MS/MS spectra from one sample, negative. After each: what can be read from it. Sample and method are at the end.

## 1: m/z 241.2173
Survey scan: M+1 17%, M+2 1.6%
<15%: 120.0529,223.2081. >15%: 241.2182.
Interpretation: Ion formula C15H29O2-; adduct and structure open. A better scan would help confirm this. Retention 509 s.

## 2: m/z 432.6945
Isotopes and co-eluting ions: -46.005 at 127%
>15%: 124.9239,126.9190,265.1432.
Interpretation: Reads as inorganic or metal-containing ion. A better scan would help confirm this. Retention 397 s.

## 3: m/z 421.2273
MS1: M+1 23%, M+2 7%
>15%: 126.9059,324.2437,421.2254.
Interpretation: Tentative composition C20H37O7S-. A better scan would help confirm this. Retention 436 s.

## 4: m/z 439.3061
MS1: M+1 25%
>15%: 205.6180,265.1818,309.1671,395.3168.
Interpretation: Neutral losses: CO2 to 395.3168. Main product ions: 395.3168 C24H43O4-, 265.1818 C16H25O3-. C25H43O6-; most likely C25H44O6 as [M-H]-. No structure assigned. Retention 521 s.

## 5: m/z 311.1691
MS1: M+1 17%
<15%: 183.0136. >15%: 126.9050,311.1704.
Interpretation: Ion formula C17H27O3S-; adduct and structure open. A better scan would help confirm this. Retention 413 s.

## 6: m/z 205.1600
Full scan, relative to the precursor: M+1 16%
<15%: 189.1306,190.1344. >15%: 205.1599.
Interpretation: Ion formula C14H21O-; adduct and structure open. A better scan would help confirm this. Retention 496 s.

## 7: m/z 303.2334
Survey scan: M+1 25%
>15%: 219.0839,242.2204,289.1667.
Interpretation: Tentative composition C20H31O2-. Some main peaks are unassigned, so the spectrum may be mixed. Retention 506 s.

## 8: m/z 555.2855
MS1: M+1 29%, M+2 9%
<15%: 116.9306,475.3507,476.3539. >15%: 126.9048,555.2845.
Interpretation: Ion formula C25H47O11S-; adduct and structure open. A better scan would help confirm this. Retention 425 s.

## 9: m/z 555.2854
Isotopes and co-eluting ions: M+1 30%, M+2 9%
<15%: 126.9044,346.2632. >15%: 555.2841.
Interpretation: Ion formula C25H47O11S-; adduct and structure open. A better scan would help confirm this. Retention 424 s.

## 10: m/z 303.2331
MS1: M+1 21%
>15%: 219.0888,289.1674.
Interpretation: Tentative composition C20H31O2-. Some main peaks are unassigned, so the spectrum may be mixed. Retention 505 s.

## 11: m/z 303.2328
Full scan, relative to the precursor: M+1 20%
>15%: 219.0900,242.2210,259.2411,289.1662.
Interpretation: Tentative composition C20H31O2-. Some main peaks are unassigned, so the spectrum may be mixed. Retention 507 s.

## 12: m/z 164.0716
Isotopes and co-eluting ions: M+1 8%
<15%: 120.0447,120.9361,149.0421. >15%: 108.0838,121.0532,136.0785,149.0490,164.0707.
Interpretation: C9H10NO2-; most likely C9H11NO2 as [M-H]-. No structure assigned. A better scan would help confirm this. Retention 332 s.

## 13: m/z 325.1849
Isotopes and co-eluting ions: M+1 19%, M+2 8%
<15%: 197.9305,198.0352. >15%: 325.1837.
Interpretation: C18H29O3S-; most likely C18H30O3S as [M-H]-. No structure assigned. Likely class: Benzene and substituted derivatives. A better scan would help confirm this. Retention 431 s.
Possible structures for C18H30O3S [M-H]- (probability): 0.35 Dodecylbenzenesulfonic acid, CCCCCCCCCCCCc1ccc(S(=O)(=O)O)cc1; 0.08 4-dodecan-3-ylbenzenesulfonic acid, CCCCCCCCCC(CC)c1ccc(S(=O)(=O)O)cc1; 0.07 2-dodecylbenzenesulfonic acid, CCCCCCCCCCCCc1ccccc1S(=O)(=O)O; 0.03 3-dodecylbenzenesulfonic acid, CCCCCCCCCCCCc1cccc(S(=O)(=O)O)c1; 0.47 none of these

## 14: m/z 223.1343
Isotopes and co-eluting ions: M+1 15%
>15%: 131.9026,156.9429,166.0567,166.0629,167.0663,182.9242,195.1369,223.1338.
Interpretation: C13H19O3-; most likely C13H20O3 as [M-H]-. No structure assigned. Some main peaks are unassigned, so the spectrum may be mixed. Retention 388 s.

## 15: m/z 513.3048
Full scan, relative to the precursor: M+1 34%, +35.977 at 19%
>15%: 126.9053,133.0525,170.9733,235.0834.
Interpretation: Tentative composition C25H46NaO9-. This ion alone may not settle the call. Some main peaks are unassigned, so the spectrum may be mixed. Retention 479 s.

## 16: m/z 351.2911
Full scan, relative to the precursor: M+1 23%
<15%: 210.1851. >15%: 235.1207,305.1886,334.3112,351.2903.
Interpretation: Tentative composition C22H39O3-. A better scan would help confirm this. Retention 524 s.

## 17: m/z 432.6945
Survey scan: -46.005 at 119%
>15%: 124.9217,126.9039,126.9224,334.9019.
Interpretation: Reads as inorganic or metal-containing ion. A better scan would help confirm this. Retention 396 s.

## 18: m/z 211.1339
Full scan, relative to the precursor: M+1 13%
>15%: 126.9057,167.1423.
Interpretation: Ion formula C12H19O3-; adduct and structure open. A better scan would help confirm this. Some main peaks are unassigned, so the spectrum may be mixed. Retention 406 s.

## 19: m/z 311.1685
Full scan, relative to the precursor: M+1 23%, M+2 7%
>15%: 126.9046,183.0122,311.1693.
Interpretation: Ion formula C17H27O3S-; adduct and structure open. A better scan would help confirm this. Retention 414 s.

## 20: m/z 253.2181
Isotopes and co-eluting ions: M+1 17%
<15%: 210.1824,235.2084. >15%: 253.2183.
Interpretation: Neutral losses: H2O to 235.2084. Ion formula C16H29O2-; adduct and structure open. A better scan would help confirm this. Retention 501 s.

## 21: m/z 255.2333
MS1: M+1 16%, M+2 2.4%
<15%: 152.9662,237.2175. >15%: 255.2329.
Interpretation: Ion formula C16H31O2-; adduct and structure open. Possibly formed in the source. Retention 473 s.

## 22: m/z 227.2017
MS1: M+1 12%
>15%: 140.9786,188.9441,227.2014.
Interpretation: Ion formula C14H27O2-; adduct and structure open. A better scan would help confirm this. Retention 476 s.

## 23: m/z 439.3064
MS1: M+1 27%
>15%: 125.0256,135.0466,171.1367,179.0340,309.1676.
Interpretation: Tentative composition C25H43O6-. A better scan would help confirm this. Retention 507 s.

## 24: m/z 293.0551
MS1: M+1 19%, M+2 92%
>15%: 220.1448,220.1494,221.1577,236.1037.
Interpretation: Tentative composition C10H14ClN2O6-. The call may need more than this one scan. Some main peaks are unassigned, so the spectrum may be mixed. Retention 507 s.

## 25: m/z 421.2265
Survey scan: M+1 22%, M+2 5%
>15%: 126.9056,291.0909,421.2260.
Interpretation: Tentative composition C20H37O7S-. A better scan would help confirm this. Retention 434 s.

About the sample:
Organism: Asparagopsis taxiformis
Mass spectrometer: Bruker timsTOF
Time: Winter
Sampling year: 2022
Material: gametophyte thalli
Sample metadata: temp: 21; month: 12
Project: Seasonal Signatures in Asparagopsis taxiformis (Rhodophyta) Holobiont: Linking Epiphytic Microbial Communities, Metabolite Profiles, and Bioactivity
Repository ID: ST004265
